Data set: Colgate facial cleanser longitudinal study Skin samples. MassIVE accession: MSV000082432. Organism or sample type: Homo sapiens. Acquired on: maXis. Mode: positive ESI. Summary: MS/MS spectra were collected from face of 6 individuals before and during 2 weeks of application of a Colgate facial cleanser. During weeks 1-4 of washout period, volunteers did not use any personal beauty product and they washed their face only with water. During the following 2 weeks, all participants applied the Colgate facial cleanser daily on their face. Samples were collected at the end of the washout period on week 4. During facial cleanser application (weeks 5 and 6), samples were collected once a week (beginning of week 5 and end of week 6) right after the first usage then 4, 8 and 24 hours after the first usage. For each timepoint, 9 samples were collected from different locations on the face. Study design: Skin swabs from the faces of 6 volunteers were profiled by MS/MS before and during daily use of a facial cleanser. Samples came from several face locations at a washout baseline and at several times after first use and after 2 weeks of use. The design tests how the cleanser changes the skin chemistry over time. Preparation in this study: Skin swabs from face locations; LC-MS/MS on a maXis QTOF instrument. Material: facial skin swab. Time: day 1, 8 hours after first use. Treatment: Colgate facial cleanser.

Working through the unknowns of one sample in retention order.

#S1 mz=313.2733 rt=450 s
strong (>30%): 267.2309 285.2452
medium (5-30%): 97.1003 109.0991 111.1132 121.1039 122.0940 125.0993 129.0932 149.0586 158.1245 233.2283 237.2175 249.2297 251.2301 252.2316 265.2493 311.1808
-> Composition C19H37O3+; not identified further.

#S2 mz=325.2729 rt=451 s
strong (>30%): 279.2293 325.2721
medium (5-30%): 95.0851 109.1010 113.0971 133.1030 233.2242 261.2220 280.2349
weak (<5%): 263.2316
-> Likely formula C20H36O3 ([M+H]+, ion C20H37O3+). (p = 0.87).
Assigned peaks: m/z 95.0851 C7H11+ | m/z 109.1010 C8H13+ | m/z 113.0971 C7H13O+ | m/z 233.2242 C17H29+ loss of C3H8O3 | m/z 261.2220 C18H29O+ loss of C2H8O2 | m/z 279.2293 C18H31O2+ loss of C2H6O | m/z 325.2721 C20H37O3+ precursor

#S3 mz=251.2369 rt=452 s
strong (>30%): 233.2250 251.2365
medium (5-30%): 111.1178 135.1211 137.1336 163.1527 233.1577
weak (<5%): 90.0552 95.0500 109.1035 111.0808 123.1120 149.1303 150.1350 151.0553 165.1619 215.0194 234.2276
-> Composition C17H31O+; not identified further. (p = 0.99).
Assigned peaks: m/z 95.0500 C6H7O+ loss of C11H24 | m/z 111.0808 C7H11O+ loss of C10H20 | m/z 111.1178 C8H15+ loss of C9H16O | m/z 137.1336 C10H17+ loss of C7H14O | m/z 233.2250 C17H29+ loss of H2O | m/z 251.2365 C17H31O+ precursor

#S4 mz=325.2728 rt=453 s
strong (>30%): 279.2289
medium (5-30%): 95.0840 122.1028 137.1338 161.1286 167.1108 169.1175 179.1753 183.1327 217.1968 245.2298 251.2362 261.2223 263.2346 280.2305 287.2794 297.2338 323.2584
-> No confident match or formula.

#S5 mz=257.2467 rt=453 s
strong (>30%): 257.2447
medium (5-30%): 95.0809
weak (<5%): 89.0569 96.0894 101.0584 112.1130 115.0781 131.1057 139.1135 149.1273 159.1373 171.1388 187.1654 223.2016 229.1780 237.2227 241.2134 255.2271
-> By mass alone: 171.1388 C10H19O2+.

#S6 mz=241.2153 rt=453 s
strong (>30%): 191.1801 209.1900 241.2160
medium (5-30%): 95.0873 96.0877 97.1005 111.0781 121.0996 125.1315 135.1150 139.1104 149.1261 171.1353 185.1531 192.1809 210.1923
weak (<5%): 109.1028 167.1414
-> Likely formula C15H28O2 ([M+H]+, ion C15H29O2+). A better scan would help confirm this. (p = 0.88).
Assigned peaks: m/z 97.1005 C7H13+ loss of C8H16O2 | m/z 125.1315 C9H17+ loss of C6H12O2 | m/z 139.1104 C9H15O+ loss of C6H14O | m/z 185.1531 C11H21O2+ loss of C4H8 | m/z 191.1801 C14H23+ loss of CH6O2 | m/z 209.1900 C14H25O+ loss of CH4O | m/z 241.2160 C15H29O2+ precursor

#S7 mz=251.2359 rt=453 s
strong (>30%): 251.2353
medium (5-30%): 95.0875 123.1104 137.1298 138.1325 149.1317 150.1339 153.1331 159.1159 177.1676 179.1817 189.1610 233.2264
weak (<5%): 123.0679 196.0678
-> Ion formula probably C17H31O+.

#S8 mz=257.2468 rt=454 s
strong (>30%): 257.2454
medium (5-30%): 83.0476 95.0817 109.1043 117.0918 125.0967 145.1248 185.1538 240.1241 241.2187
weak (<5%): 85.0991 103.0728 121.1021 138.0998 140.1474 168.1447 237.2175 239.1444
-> Likely formula C16H32O2 ([M+H]+, ion C16H33O2+).

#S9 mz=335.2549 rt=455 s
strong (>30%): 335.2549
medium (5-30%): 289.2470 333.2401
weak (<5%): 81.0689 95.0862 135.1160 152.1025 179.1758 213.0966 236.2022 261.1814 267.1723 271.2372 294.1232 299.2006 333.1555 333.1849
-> Ion formula probably C21H35O3+. A better scan would help confirm this.

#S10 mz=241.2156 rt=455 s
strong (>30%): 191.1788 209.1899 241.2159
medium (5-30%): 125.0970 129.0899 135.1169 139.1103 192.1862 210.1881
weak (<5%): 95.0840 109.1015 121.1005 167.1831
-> Tentatively the lipid FA 14:1 methyl ester (C15H28O2, [M+H]+). (p = 0.51).
Assigned peaks: m/z 109.1015 C8H13+ loss of C7H16O2 | m/z 121.1005 C9H13+ loss of C6H16O2 | m/z 125.0970 C8H13O+ loss of C7H16O | m/z 129.0899 C7H13O2+ loss of C8H16 | m/z 139.1103 C9H15O+ loss of C6H14O | m/z 191.1788 C14H23+ loss of CH6O2 | m/z 209.1899 C14H25O+ loss of CH4O | m/z 241.2159 C15H29O2+ precursor

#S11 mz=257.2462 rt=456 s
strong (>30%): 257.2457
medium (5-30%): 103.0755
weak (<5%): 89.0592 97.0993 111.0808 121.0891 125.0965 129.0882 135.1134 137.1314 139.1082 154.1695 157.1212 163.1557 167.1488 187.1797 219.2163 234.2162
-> Likely formula C16H32O2 ([M+H]+, ion C16H33O2+).

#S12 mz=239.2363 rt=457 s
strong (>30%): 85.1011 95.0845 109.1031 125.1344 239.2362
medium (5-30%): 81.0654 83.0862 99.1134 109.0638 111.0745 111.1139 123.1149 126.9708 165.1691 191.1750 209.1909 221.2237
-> Composition C16H31O+; not identified further. A better scan would help confirm this.

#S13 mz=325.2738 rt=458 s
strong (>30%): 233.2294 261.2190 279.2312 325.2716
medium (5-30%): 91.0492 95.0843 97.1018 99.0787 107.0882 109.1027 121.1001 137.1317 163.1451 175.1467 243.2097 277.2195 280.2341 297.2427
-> Likely formula C20H36O3 ([M+H]+, ion C20H37O3+). (p = 0.80).
Assigned peaks: m/z 95.0843 C7H11+ | m/z 97.1018 C7H13+ | m/z 121.1001 C9H13+ | m/z 137.1317 C10H17+ loss of C10H20O3 | m/z 175.1467 C13H19+ loss of C7H18O3 | m/z 243.2097 C18H27+ loss of C2H10O3 | m/z 261.2190 C18H29O+ loss of C2H8O2 | m/z 279.2312 C18H31O2+ loss of C2H6O | m/z 297.2427 C18H33O3+ loss of C2H4 | m/z 325.2716 C20H37O3+ precursor

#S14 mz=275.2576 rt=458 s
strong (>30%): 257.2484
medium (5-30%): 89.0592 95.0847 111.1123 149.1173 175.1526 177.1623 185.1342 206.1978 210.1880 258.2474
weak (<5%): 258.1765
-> Ion formula probably C16H35O3+. A better scan would help confirm this. (p = 0.71).
Assigned peaks: m/z 95.0847 C7H11+ loss of C9H24O3 | m/z 149.1173 C7H17O3+ loss of C9H18 | m/z 177.1623 C13H21+ loss of C3H14O3 | m/z 257.2484 C16H33O2+ loss of H2O

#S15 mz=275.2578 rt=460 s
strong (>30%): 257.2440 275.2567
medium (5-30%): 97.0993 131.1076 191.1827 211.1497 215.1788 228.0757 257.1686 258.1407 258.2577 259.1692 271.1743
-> Ion formula probably C16H35O3+. A better scan would help confirm this.

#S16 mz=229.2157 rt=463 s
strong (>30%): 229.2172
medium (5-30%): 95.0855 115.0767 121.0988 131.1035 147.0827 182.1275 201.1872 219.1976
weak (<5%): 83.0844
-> Ion formula probably C14H29O2+.

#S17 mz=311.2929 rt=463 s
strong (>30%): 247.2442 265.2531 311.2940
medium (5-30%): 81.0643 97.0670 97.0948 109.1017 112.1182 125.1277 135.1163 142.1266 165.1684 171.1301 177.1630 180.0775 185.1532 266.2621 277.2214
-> Likely formula C20H38O2 ([M+H]+, ion C20H39O2+).

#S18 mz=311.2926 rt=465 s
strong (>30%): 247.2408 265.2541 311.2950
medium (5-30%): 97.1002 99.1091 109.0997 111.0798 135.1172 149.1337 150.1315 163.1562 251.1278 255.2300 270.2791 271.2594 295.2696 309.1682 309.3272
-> Probably FA 18:1 ethyl ester, C20H38O2, as [M+H]+.

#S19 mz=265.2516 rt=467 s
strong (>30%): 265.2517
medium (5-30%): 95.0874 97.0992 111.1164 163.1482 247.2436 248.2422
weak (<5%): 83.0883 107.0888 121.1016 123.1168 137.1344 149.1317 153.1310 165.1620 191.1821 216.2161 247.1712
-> Composition C18H33O+; not identified further. Possibly formed in the source.

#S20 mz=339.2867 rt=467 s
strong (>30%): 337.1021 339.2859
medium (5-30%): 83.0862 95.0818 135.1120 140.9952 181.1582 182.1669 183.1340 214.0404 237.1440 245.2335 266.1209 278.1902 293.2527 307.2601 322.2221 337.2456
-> Ion formula probably C21H39O3+. A better scan would help confirm this. Much of the strong signal is not assigned to this ion.

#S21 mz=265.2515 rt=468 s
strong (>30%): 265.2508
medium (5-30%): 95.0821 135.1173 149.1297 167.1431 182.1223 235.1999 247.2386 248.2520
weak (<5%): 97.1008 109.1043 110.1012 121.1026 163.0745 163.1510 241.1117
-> Composition C18H33O+; not identified further. Possibly formed in the source.

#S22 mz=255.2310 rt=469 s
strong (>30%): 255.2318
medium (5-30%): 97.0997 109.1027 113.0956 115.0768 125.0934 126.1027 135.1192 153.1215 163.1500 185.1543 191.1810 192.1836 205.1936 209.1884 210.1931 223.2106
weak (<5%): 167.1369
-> Composition C16H31O2+; not identified further.

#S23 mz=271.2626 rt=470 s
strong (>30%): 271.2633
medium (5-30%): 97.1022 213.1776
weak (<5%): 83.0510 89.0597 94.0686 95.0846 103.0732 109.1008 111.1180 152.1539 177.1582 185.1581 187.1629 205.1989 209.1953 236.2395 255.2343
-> Likely formula C17H34O2 ([M+H]+, ion C17H35O2+).

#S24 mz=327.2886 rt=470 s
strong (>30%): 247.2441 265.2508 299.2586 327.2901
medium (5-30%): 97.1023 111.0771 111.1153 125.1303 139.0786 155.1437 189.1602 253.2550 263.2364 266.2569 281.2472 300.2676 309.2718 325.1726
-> Ion formula probably C20H39O3+. (p = 0.84).
Assigned peaks: m/z 97.1023 C7H13+ | m/z 155.1437 C10H19O+ loss of C10H20O2 | m/z 263.2364 C18H31O+ loss of C2H8O2 | m/z 265.2508 C18H33O+ loss of C2H6O2 | m/z 281.2472 C18H33O2+ loss of C2H6O | m/z 299.2586 C18H35O3+ loss of C2H4 | m/z 327.2901 C20H39O3+ precursor

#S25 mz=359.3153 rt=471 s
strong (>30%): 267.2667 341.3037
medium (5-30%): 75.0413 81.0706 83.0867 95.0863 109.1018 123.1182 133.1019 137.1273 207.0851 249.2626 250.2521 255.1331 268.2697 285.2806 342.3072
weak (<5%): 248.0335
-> Likely formula C21H42O4 ([M+H]+, ion C21H43O4+). A better scan would help confirm this. (p = 0.91).
Assigned peaks: m/z 81.0706 C6H9+ | m/z 83.0867 C6H11+ | m/z 95.0863 C7H11+ | m/z 109.1018 C8H13+ | m/z 133.1019 C10H13+ | m/z 267.2667 C18H35O+ loss of C3H8O3 | m/z 285.2806 C18H37O2+ loss of C3H6O2 | m/z 341.3037 C21H41O3+ loss of H2O
